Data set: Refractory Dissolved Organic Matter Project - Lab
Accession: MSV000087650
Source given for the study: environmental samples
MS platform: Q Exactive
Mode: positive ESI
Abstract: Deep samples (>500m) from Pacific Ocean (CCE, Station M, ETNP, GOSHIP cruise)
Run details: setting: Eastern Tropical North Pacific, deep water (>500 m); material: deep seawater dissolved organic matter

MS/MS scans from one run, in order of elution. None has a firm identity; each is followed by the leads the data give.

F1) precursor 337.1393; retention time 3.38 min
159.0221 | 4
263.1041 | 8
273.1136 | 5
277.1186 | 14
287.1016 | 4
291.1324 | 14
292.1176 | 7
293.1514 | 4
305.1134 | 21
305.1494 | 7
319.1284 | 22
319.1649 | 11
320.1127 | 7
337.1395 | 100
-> Neutral losses: H2O to 319.1284, CH4O to 305.1134, CH2O2 to 291.1324, C2H4O2 to 277.1186. Tentative composition C16H21N2O6+.

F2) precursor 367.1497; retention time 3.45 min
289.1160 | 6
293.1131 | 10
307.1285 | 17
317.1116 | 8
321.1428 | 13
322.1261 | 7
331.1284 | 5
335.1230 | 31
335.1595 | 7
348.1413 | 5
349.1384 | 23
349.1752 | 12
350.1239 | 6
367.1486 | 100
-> Neutral losses: H2O to 349.1384, CH4O to 335.1230, CH2O2 to 321.1428, C2H4O2 to 307.1285. Tentative formulas, best first: C17H23N2O7+ 0.82. The first would be C17H22N2O7 as [M+H]+.

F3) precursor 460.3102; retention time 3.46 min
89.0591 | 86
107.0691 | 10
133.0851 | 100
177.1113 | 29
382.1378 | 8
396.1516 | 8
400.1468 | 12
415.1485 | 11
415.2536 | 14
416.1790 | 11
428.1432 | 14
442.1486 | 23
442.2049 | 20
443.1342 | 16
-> C20H46NO10+; most likely C20H42O10 as [M+NH4]+. No structure assigned.
Ranked candidates for C20H42O10 [M+NH4]+: PEG-10EO, CCOCCOCCOCCOCCOCCOCCOCCOCCOCCO 0.19 | OCCOCCOCCOCCOCCCCOCCOCCOCCOCCO 0.05 | OCCOCCOCCOCCCCOCCOCCOCCOCCOCCO (in silico) 0.04 | something else 0.72

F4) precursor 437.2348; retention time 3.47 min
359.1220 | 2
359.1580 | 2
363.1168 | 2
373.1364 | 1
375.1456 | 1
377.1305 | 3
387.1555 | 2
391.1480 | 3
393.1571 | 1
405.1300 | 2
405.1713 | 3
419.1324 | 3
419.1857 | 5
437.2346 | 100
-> Composition C18H38NaO10+; not identified further. This ion alone may not settle the call.

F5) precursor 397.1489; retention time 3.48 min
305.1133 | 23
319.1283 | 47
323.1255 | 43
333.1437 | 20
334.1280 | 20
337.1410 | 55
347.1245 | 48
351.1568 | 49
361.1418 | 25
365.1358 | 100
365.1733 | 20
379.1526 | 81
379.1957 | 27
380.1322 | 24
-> Reads as metal adduct ion.

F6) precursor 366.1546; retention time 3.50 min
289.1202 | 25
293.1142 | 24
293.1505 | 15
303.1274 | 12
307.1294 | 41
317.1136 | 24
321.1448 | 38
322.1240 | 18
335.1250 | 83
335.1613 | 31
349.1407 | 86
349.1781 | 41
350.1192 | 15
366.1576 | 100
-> Tentative composition C18H24NO7+. This scan alone may not settle the call.

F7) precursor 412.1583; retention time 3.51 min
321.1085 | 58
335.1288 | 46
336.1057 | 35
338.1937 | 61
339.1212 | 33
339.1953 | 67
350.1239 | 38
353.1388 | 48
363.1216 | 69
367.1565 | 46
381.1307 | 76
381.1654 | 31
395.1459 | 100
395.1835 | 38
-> Tentative composition C19H26NO9+. This scan alone may not settle the call.

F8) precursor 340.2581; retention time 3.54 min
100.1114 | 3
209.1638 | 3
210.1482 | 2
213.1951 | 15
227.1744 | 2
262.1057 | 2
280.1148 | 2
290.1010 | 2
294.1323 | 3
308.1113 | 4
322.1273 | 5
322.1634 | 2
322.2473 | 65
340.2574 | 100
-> Neutral losses: H2O to 322.2473. C18H34N3O3+; most likely C18H33N3O3 as [M+H]+. No structure assigned.
Ranked candidates for C18H33N3O3 [M+H]+: O=C1CCCCCNC(=O)CCCCC(=O)NCCCCCCN1 (in silico) 0.17 | O=C1CCCCCNC(=O)CCCCCNC(=O)CCCCCN1 0.12 | something else 0.71

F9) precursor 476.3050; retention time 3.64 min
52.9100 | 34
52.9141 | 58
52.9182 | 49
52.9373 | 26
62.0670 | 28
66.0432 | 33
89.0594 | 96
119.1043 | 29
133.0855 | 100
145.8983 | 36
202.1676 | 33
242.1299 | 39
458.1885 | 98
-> Likely decaethylene glycol, OCCOCCOCCOCCOCCOCCOCCOCCOCCOCCO (C20H42O11, [M+NH4]+).

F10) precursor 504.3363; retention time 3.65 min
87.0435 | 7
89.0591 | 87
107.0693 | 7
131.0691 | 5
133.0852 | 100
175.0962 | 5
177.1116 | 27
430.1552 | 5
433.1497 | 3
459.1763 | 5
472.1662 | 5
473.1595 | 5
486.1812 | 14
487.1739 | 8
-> [M+NH4]+ of C22H46O11; best candidate, uncertain: CCOCCOCCOCCOCCOCCOCCOCCOCCOCCOCCO.
Ranked candidates for C22H46O11 [M+NH4]+: CCOCCOCCOCCOCCOCCOCCOCCOCCOCCOCCO 0.60 | OCCOCCOCCOCCOCCCCOCCOCCOCCOCCOCCO 0.03 | something else 0.37

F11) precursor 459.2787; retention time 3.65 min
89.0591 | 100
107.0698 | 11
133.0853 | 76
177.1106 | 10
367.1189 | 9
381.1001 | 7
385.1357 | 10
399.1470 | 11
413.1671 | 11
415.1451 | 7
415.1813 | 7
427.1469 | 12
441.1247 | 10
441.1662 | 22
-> Likely decaethylene glycol, OCCOCCOCCOCCOCCOCCOCCOCCOCCOCCO (C20H42O11, [M+H]+).
Ranked candidates for C20H42O11 [M+H]+: decaethylene glycol, OCCOCCOCCOCCOCCOCCOCCOCCOCCOCCO 0.79 | something else 0.21

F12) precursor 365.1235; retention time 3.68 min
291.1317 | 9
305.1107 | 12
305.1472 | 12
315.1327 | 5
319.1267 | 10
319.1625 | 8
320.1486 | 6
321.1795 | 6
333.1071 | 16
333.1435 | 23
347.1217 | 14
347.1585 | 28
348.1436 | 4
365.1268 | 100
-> Tentative composition C18H21O8+. This scan alone may not settle the call.

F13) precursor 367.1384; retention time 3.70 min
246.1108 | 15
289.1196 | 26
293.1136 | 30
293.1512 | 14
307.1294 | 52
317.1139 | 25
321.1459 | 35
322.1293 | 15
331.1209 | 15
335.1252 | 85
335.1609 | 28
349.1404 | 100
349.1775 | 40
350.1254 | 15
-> Tentative composition C18H23O8+. This scan alone may not settle the call.

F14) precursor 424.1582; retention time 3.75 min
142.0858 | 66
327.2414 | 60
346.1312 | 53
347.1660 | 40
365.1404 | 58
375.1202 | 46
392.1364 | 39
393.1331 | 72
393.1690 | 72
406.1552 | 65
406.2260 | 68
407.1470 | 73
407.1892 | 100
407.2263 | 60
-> Small ions: 142.0858 C7H12NO2+.

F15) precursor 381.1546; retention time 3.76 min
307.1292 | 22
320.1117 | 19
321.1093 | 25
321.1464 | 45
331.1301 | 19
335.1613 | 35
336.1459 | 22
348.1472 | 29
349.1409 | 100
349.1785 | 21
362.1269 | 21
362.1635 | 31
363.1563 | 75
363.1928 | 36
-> Tentative composition C19H25O8+. This scan alone may not settle the call.

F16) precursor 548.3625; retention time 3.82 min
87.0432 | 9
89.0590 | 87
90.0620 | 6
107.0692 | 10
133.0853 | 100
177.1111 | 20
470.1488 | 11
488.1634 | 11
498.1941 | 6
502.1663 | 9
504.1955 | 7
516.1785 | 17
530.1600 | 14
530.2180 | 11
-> Fragment formulas: 177.1111 C8H17O4+, 133.0853 C6H13O3+, 107.0692 C4H11O3+, 89.0590 C4H9O2+, 87.0432 C4H7O2+. Tentative composition C24H54NO12+.

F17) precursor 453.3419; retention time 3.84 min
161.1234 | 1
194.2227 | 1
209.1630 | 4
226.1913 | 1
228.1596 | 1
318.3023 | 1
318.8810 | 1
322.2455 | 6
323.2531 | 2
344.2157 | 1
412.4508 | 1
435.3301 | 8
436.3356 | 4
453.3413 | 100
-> Neutral losses: H2O to 435.3301. Composition C24H45N4O4+; not identified further. This scan alone may not settle the call.

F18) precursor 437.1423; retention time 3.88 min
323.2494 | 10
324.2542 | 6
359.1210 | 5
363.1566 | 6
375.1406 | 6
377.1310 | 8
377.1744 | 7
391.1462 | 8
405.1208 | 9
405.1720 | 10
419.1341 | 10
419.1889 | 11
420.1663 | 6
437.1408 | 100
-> Tentative composition C21H25O10+. This scan alone may not settle the call.

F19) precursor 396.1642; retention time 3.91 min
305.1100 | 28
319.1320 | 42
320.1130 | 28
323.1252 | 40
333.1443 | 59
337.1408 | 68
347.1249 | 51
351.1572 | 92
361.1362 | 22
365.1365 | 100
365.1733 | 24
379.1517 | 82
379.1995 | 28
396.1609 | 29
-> Not annotated.

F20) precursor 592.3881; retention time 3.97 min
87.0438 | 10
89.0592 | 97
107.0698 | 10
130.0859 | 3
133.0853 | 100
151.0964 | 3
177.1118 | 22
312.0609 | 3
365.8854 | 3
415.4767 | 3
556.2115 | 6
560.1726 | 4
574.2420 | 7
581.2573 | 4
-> Assigned ions: 133.0853 C6H13O3+, 89.0592 C4H9O2+. C26H58NO13+; most likely C26H54O13 as [M+NH4]+. No structure assigned.
Ranked candidates for C26H54O13 [M+NH4]+: CCOCCOCCOCCOCCOCCOCCOCCOCCOCCOCCOCCOCCO 0.30 | OCCOCCOCCOCCOCCOCCCCOCCOCCOCCOCCOCCOCCO 0.05 | something else 0.65

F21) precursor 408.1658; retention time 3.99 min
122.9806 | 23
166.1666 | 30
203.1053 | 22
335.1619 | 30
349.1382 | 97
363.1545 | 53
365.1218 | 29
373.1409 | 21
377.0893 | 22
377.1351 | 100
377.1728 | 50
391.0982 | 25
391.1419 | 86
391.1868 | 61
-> Tentative composition C21H22N5O4+.

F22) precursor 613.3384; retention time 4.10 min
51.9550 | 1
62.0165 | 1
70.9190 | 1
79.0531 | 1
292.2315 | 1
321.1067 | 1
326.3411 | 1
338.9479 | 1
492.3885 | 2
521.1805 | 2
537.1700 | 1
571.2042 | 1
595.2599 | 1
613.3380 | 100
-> Composition C26H54NaO14+; not identified further. This ion alone may not settle the call.

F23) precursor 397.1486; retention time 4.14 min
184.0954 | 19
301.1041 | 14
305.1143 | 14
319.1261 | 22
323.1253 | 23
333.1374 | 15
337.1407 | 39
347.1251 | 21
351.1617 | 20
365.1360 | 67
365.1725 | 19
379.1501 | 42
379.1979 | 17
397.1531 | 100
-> No confident match or formula.

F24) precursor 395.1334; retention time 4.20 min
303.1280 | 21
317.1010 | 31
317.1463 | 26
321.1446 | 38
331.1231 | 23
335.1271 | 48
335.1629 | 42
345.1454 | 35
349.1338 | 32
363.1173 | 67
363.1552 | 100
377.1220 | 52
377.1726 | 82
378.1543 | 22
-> Neutral losses: H2O to 377.1220.

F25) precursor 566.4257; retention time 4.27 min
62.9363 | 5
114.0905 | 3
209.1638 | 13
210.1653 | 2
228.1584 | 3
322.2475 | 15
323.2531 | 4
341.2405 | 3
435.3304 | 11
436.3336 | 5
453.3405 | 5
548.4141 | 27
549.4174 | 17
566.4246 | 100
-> Neutral losses: H2O to 548.4141. C30H56N5O5+; most likely C30H55N5O5 as [M+H]+. No structure assigned.
Ranked candidates for C30H55N5O5 [M+H]+: O=C1CCCCCNC(=O)CCCCCNC(=O)CCCCCNC(=O)CCCCCNC(=O)CCCCCN1 0.45 | something else 0.55

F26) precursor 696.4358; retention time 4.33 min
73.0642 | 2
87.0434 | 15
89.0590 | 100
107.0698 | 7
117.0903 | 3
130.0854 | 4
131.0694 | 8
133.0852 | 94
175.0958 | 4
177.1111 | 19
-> Fragments: 177.1111 C8H17O4+, 133.0852 C6H13O3+, 131.0694 C6H11O3+, 107.0698 C4H11O3+, 89.0590 C4H9O2+, 87.0434 C4H7O2+. Likely HO-PEG15-OH, OCCOCCOCCOCCOCCOCCOCCOCCOCCOCCOCCOCCOCCOCCOCCO (C30H62O16, [M+NH4]+). Class: Organooxygen compounds.
Ranked candidates for C30H62O16 [M+NH4]+: HO-PEG15-OH, OCCOCCOCCOCCOCCOCCOCCOCCOCCOCCOCCOCCOCCOCCOCCO 0.89 | something else 0.11

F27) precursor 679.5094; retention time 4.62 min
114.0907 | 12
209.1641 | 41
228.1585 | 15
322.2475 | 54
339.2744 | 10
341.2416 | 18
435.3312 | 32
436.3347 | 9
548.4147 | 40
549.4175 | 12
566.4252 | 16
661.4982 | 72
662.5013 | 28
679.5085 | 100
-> Neutral losses: H2O to 661.4982. Peaks explained: 661.4982 C36H65N6O5+, 548.4147 C30H54N5O4+, 322.2475 C18H32N3O2+, 209.1641 C12H21N2O+. Tentative composition C36H67N6O6+.

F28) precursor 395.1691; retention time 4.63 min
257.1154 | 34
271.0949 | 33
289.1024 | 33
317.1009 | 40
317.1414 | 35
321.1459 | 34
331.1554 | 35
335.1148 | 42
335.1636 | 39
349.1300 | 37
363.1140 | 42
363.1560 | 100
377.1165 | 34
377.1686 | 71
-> Tentative composition C20H27O8+.

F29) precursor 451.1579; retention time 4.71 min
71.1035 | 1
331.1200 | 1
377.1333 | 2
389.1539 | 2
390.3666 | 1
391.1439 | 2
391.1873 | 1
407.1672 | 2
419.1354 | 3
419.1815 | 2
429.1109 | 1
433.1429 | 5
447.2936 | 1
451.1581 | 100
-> Neutral losses: CO2 to 407.1672. Composition C22H27O10+; not identified further. This scan alone may not settle the call.
